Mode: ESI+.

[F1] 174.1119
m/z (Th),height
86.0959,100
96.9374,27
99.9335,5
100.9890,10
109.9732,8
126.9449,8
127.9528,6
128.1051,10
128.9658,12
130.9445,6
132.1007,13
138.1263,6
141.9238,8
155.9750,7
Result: Likely formula C8H15NO3 ([M+H]+, ion C8H16NO3+). Eluted at 8.2 min.
Ranked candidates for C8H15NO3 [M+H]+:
N-Acetyl-allo-isoleucine, CCC(C)C(NC(C)=O)C(=O)O (29%)
N-acetyl-l-leucine, CC(=O)NC(CC(C)C)C(=O)O (12%)
N-acetyl-d-norleucine, CCCCC(NC(C)=O)C(=O)O (10%)
something else (49%)
Peaks:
132.1007 C6H14NO2+ (loss of C2H2O)
86.0959 C5H12N+ (loss of C3H4O3)

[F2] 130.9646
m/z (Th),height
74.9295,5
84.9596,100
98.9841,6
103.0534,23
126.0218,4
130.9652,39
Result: Reads as inorganic or metal-containing ion. Eluted at 4.2 min.

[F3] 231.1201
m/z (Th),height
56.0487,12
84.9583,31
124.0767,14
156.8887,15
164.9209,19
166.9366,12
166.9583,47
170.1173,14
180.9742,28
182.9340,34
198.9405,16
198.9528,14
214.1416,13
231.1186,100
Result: Best ion formula, uncertain: C9H20NaO5+. Another ion of the same compound would help confirm this. Some main peaks are unassigned, so the spectrum may be mixed. Eluted at 6.2 min.

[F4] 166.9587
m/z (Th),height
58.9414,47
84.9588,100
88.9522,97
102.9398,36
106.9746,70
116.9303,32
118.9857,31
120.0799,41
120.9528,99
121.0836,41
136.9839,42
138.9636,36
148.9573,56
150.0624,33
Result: Reads as inorganic or metal-containing ion. Eluted at 4.4 min.

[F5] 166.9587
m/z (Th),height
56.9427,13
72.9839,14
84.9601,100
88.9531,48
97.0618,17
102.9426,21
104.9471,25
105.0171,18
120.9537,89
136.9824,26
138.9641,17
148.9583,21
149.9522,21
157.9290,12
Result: Reads as inorganic or metal-containing ion. Eluted at 6.0 min.

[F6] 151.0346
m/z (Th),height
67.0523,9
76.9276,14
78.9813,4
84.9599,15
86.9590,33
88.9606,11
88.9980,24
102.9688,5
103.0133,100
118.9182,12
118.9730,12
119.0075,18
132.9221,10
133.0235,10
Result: Precursor loses H2O to 133.0235, CH4O to 119.0075. No confident formula. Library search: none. Eluted at 7.9 min.

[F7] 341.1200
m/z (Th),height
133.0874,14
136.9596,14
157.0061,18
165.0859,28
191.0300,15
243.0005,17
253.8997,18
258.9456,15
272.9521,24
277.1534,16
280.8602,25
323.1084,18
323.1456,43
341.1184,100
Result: Precursor loses H2O to 323.1084. No confident formula. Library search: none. Eluted at 8.3 min.

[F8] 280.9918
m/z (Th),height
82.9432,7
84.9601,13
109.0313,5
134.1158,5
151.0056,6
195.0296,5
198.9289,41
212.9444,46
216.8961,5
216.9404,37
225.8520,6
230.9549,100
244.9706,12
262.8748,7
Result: Reads as inorganic or metal-containing ion. Eluted at 5.1 min.

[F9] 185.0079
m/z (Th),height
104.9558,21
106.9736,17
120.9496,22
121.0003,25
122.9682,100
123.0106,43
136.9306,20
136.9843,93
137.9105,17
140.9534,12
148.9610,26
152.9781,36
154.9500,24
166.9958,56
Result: Reads as inorganic or metal-containing ion. Eluted at 5.5 min.

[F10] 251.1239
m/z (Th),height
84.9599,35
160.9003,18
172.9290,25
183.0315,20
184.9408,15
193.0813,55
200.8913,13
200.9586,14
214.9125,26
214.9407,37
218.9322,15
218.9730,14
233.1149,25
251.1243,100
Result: Best ion formula, uncertain: C12H20NaO4+. A better scan would help confirm this. Some main peaks are unassigned, so the spectrum may be mixed. Eluted at 8.1 min.

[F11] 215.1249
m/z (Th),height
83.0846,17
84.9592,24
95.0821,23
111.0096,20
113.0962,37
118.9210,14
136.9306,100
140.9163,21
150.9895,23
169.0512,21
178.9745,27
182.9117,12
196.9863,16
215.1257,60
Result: No confident formula. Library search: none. Eluted at 7.4 min.

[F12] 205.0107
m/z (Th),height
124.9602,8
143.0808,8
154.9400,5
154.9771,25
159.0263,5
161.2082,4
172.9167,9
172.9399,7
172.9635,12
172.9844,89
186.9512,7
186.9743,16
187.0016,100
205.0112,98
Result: Reads as inorganic or metal-containing ion. A better scan would help confirm this. Eluted at 5.1 min.

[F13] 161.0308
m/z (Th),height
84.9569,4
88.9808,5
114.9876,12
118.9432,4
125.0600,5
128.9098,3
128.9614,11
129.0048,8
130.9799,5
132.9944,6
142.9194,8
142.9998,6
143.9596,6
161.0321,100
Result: Precursor loses CH4O to 129.0048. No confident formula. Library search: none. Eluted at 4.6 min.

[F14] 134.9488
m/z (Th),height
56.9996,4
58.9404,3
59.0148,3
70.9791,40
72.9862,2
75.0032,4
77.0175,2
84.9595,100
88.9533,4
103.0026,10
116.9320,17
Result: Reads as inorganic or metal-containing ion. Eluted at 7.6 min.

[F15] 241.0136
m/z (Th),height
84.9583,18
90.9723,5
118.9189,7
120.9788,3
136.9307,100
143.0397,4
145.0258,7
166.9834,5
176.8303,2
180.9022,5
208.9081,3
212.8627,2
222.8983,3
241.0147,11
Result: Reads as inorganic or metal-containing ion. Eluted at 3.8 min.

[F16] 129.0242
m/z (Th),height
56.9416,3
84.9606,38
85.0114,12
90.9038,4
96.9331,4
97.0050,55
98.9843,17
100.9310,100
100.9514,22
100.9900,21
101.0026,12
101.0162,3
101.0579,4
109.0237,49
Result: Reads as inorganic or metal-containing ion. Eluted at 6.1 min.

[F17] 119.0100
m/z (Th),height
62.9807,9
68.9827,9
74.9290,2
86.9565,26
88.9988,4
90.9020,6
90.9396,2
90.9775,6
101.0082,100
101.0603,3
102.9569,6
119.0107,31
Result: Reads as inorganic or metal-containing ion. A better scan would help confirm this. Eluted at 4.9 min.

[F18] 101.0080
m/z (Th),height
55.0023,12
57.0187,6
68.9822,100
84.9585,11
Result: Reads as inorganic or metal-containing ion. Eluted at 8.1 min.

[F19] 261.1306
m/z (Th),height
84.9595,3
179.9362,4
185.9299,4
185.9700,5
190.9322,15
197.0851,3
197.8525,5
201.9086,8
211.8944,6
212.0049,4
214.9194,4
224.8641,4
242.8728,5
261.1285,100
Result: Best ion formula, uncertain: C10H22NaO6+. Another ion of the same compound would help confirm this. Eluted at 5.4 min.

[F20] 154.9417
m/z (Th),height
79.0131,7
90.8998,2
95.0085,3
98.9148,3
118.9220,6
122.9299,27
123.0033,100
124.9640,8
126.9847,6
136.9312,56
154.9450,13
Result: Reads as inorganic or metal-containing ion. A better scan would help confirm this. Eluted at 3.9 min.

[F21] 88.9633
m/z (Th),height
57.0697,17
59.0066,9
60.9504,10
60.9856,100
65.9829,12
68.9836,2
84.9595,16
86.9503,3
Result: Reads as inorganic or metal-containing ion. Eluted at 4.4 min.

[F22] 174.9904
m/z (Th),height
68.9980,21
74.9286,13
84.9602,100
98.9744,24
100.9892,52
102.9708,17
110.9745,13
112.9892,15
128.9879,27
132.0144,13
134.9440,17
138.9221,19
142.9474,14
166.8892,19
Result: Precursor loses CH2O2 + H2O to 110.9745, C2H2O3 to 100.9892. No confident formula. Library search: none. Eluted at 5.7 min.

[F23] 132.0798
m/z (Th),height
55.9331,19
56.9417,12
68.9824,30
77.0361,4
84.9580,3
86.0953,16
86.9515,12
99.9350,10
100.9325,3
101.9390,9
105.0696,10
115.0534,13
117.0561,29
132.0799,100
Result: The ion is C9H10N+. Eluted at 5.5 min.

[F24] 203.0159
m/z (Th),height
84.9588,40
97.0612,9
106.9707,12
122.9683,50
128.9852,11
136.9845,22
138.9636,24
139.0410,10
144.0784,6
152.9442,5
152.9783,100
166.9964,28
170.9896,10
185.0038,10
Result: Reads as inorganic or metal-containing ion. Eluted at 6.7 min.

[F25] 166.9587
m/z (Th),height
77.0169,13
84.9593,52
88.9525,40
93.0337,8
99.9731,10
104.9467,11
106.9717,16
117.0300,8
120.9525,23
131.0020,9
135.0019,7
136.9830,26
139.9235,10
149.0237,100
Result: Reads as inorganic or metal-containing ion. Eluted at 6.8 min.

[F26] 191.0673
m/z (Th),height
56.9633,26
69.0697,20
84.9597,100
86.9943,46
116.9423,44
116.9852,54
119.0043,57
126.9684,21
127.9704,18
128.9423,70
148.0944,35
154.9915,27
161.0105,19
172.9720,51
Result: No confident formula. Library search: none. Eluted at 7.1 min.

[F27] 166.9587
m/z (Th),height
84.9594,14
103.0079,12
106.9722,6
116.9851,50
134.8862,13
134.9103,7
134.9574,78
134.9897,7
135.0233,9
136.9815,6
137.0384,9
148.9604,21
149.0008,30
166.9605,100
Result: Reads as inorganic or metal-containing ion. Eluted at 5.5 min.

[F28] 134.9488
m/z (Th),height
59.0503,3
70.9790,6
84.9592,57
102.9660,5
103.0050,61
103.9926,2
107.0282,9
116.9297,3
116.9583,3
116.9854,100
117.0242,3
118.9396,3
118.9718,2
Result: Reads as inorganic or metal-containing ion. Eluted at 6.9 min.

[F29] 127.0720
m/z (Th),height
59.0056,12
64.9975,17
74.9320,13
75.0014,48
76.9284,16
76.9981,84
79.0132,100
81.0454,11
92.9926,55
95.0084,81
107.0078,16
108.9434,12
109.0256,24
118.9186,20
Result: No confident formula. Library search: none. Eluted at 4.4 min.

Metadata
Organism or sample type: Mus musculus
Instrument: 6545 Q-TOF LC/MS
Sample metadata: latitude and longitude as deposited: 40.00 N, 83.02 W; treatment: untreated; extract: chloroform-methanol-water (1:3:1); material: bronchoalveolar lavage fluid; health: healthy
Project: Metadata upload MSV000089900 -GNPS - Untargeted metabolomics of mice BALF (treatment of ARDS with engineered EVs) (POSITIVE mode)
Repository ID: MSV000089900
